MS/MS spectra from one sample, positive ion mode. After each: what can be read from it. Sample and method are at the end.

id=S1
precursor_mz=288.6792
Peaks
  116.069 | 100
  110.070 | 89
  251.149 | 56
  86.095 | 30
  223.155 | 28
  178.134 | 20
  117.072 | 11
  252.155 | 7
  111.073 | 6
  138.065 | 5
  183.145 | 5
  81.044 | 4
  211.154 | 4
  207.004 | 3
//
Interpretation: By mass alone: 86.095 C5H12N+. Possible markers: 86.095 (leucine or isoleucine immonium). Retention 11.2 min.

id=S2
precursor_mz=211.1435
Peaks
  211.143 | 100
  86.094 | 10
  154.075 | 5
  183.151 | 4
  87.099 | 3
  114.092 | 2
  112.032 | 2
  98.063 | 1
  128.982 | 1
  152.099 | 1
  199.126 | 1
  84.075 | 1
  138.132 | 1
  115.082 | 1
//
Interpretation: Best ion formula, uncertain: C11H19N2O2+. Retention 11.4 min.

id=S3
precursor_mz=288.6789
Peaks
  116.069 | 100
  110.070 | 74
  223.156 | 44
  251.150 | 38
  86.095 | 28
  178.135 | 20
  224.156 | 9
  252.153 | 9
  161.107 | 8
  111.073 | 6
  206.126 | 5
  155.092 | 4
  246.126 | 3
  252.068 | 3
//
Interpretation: By mass alone: 86.095 C5H12N+. Possible markers: 86.095 (leucine or isoleucine immonium). Retention 11.2 min.

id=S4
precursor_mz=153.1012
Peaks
  153.102 | 100 (C8H13N2O+ precursor)
  135.092 | 29 (C8H11N2+)
  123.088 | 16
  107.061 | 7 (C6H7N2+)
  124.094 | 4
  129.046 | 3
  136.094 | 3
  111.059 | 3
  120.071 | 3
  135.067 | 3
  133.076 | 3
  111.983 | 3
  122.080 | 2
  138.077 | 2
//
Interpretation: C8H13N2O+; most likely C8H12N2O as [M+H]+. No structure assigned. A better scan would help confirm this. (p = 0.76). Retention 10.9 min.

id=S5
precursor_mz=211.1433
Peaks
  211.144 | 100 (C11H19N2O2+ precursor)
  86.095 | 16 (C5H12N+)
  114.092 | 7 (C6H12NO+)
  138.126 | 6 (C9H16N+)
  155.155 | 4
  154.075 | 3
  98.059 | 3 (C5H8NO+)
  153.060 | 2
  183.154 | 2
  184.155 | 2
  109.113 | 2
  84.958 | 2
  144.177 | 2
  156.150 | 2
//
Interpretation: Tentatively Cyclo(proline-leucine), CC(C)CC1NC(=O)C2CCCN2C1=O or a related isomer (C11H18N2O2, [M+H]+). Class: Carboxylic acids and derivatives. (p = 0.58). Retention 11.1 min.
Candidates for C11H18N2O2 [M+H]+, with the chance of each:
- Cyclo(proline-leucine), CC(C)CC1NC(=O)C2CCCN2C1=O (0.58)
- CCCCC1NC(=O)C2CCCN2C1=O (0.05)
- none of these (0.37)

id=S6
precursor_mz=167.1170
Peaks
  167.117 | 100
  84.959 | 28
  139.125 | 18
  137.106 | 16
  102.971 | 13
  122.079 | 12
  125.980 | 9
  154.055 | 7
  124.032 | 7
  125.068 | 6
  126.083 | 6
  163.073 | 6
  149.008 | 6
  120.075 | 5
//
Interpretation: Best ion formula, uncertain: C9H15N2O+. A better scan would help confirm this. Retention 11.2 min.

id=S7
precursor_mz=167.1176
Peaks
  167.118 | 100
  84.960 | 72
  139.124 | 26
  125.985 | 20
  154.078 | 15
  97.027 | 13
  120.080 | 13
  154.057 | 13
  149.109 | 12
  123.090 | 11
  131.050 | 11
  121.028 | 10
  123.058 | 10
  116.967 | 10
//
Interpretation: Best ion formula, uncertain: C9H15N2O+. A better scan would help confirm this. Retention 10.9 min.

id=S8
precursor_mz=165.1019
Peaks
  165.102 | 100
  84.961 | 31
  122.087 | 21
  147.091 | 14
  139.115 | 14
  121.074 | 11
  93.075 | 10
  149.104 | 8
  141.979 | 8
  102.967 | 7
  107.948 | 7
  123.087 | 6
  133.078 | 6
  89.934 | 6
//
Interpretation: Best ion formula, uncertain: C9H13N2O+. A better scan would help confirm this. Retention 10.9 min.

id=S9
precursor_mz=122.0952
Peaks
  105.069 | 100 (C8H9+)
  122.094 | 19 (C8H12N+ precursor)
  97.027 | 6
  80.979 | 5
//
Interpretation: The ion is C8H12N+. A better scan would help confirm this. (p = 0.95). Retention 10.9 min.

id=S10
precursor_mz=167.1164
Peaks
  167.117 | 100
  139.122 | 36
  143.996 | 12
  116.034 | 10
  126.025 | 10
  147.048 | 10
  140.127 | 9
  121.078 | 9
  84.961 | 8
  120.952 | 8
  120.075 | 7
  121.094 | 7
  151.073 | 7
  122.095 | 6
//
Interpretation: Best ion formula, uncertain: C9H15N2O+. A better scan would help confirm this. Retention 11.2 min.

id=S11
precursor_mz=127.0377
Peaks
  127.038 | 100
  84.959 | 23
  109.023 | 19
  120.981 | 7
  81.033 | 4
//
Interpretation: Best ion formula, uncertain: C6H7O3+. A better scan would help confirm this. Retention 10.8 min.

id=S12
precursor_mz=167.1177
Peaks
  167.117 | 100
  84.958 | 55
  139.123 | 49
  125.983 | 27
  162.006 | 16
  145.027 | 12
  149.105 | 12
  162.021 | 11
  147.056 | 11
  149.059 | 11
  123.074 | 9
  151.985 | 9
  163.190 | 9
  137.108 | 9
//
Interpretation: Best ion formula, uncertain: C9H15N2O+. Retention 11.3 min.

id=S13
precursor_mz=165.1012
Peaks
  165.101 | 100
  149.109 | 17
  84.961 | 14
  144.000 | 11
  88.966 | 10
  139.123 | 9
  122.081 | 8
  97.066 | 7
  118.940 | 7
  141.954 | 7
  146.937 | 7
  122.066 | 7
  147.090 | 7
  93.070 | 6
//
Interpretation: Best ion formula, uncertain: C9H13N2O+. A better scan would help confirm this. Retention 10.9 min.

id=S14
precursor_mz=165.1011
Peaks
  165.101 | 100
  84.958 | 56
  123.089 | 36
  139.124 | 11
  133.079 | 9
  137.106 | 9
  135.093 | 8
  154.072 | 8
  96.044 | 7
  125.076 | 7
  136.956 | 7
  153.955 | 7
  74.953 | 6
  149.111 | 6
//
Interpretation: Best ion formula, uncertain: C9H13N2O+. A better scan would help confirm this. Retention 10.9 min.

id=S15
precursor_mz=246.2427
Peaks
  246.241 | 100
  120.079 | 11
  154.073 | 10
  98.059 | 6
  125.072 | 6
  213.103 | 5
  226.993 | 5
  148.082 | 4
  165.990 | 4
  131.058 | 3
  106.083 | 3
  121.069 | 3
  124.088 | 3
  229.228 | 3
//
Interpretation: Best ion formula, uncertain: C14H32NO2+. A better scan would help confirm this. Retention 11.4 min.

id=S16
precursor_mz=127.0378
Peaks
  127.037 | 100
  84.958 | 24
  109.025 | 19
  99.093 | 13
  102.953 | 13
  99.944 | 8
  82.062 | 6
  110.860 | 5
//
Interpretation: Best ion formula, uncertain: C6H7O3+. A better scan would help confirm this. Retention 10.8 min.

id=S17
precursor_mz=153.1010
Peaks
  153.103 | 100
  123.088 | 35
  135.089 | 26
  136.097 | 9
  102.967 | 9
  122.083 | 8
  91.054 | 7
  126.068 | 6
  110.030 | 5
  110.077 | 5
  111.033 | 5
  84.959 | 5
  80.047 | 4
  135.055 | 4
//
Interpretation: Mass differences fit H2O to 135.089, CH2O to 123.088. By mass alone: 91.054 C7H7+. Possible markers: 91.054 (benzyl or tropylium). Retention 11.5 min.

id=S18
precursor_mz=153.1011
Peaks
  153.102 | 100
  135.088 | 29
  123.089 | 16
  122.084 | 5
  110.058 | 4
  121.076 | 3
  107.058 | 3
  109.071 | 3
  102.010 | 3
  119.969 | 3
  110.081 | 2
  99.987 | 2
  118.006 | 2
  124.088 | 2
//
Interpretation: The ion is C8H13N2O+. A better scan would help confirm this. Retention 10.9 min.

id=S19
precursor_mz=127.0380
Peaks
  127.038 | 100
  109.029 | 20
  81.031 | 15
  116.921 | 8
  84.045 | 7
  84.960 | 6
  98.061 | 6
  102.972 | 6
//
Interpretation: The ion is C6H7O3+. A better scan would help confirm this. Retention 10.9 min.

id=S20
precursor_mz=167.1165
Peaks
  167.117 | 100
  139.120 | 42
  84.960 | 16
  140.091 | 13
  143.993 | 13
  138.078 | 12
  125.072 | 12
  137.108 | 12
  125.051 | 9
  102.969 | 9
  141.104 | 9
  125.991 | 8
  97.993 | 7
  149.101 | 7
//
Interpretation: Best ion formula, uncertain: C9H15N2O+. A better scan would help confirm this. Retention 11.1 min.

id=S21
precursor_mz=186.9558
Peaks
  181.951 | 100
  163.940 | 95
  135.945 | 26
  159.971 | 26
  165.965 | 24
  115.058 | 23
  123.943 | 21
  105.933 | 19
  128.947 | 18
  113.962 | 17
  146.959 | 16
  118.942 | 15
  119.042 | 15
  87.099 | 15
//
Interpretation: Best ion formula, uncertain: C4H5Cl2O4+. A better scan would help confirm this. Some main peaks are unassigned, so the spectrum may be mixed. Retention 10.9 min.

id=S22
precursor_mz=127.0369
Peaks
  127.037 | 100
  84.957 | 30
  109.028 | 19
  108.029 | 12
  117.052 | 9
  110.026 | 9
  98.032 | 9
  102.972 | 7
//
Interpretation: Likely inorganic or metal-containing ion. A better scan would help confirm this. (p = 0.73). Retention 10.9 min.

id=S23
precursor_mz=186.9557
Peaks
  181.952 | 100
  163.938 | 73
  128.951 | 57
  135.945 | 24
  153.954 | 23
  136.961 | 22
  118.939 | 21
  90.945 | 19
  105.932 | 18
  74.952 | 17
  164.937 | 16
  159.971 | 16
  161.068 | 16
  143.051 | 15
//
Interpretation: Best ion formula, uncertain: C4H5Cl2O4+. A better scan would help confirm this. Some main peaks are unassigned, so the spectrum may be mixed. Retention 10.8 min.

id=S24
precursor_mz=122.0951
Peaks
  105.069 | 100 (C8H9+)
  122.095 | 13 (C8H12N+ precursor)
  106.026 | 8
  103.054 | 8
  80.051 | 8
  94.070 | 7
  106.072 | 7
  80.977 | 4
//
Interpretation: The ion is C8H12N+. A better scan would help confirm this. (p = 0.90). Retention 10.9 min.

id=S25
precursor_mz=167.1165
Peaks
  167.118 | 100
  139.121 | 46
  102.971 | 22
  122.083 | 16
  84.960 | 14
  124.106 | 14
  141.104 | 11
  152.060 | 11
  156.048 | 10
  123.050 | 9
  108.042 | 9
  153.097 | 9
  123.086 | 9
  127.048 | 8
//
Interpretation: Best ion formula, uncertain: C9H15N2O+. A better scan would help confirm this. Retention 11.2 min.

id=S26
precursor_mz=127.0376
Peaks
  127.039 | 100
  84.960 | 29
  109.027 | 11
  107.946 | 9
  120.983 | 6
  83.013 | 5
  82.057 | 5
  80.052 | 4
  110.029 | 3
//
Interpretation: Best ion formula, uncertain: C6H7O3+. Retention 10.9 min.

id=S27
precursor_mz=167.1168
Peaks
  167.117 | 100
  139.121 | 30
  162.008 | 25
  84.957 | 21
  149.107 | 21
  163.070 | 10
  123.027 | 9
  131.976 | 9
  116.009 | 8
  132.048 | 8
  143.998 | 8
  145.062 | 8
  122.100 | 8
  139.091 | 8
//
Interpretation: The ion is C9H15N2O+. A better scan would help confirm this. Retention 11.1 min.

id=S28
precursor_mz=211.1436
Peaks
  211.144 | 100 (C11H19N2O2+ precursor)
  86.095 | 13 (C5H12N+)
  183.146 | 7 (C10H19N2O+)
  138.128 | 7 (C9H16N+)
  155.156 | 4
  154.069 | 3
  98.059 | 3 (C5H8NO+)
  114.090 | 2 (C6H12NO+)
  184.149 | 2
  140.141 | 2 (C9H18N+)
  166.122 | 2 (C10H16NO+)
  179.084 | 1
  162.011 | 1
  150.130 | 1
//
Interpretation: Tentatively Cyclo(proline-leucine), CC(C)CC1NC(=O)C2CCCN2C1=O or a related isomer (C11H18N2O2, [M+H]+). Class: Carboxylic acids and derivatives. (p = 0.58). Retention 10.8 min.
Candidates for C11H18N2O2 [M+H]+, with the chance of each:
- Cyclo(proline-leucine), CC(C)CC1NC(=O)C2CCCN2C1=O (0.58)
- CCCCC1NC(=O)C2CCCN2C1=O (0.08)
- none of these (0.34)

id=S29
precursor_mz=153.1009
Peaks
  153.100 | 100 (C8H13N2O+ precursor)
  135.091 | 38 (C8H11N2+)
  123.089 | 20 (C7H11N2+)
  122.081 | 9
  131.971 | 6
  131.992 | 6
  129.975 | 4
  109.064 | 4 (C7H9O+)
  134.064 | 3
  115.949 | 3
  116.963 | 3
  136.073 | 3
  97.075 | 3 (C5H9N2+)
//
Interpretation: C8H13N2O+; most likely C8H12N2O as [M+H]+. No structure assigned. A better scan would help confirm this. (p = 0.90). Retention 11.4 min.
Candidates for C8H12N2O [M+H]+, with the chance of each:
- 2-(3,6-dimethylpyrazin-2-yl)ethanol, Cc1cnc(C)c(CCO)n1 (0.30)
- 2-(5,6-dimethylpyrazin-2-yl)ethanol, Cc1ncc(CCO)nc1C (0.06)
- Cc1cnc(CCO)c(C)n1 (in silico) (0.05)
- none of these (0.59)

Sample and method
Source: Escherichia coli
Mass spectrometer: maXis 4G
Medium: tryptic soy broth
Extract: solid-phase extraction, methanol eluate
Material: culture supernatant
Project: AMG Bloom Attack
Repository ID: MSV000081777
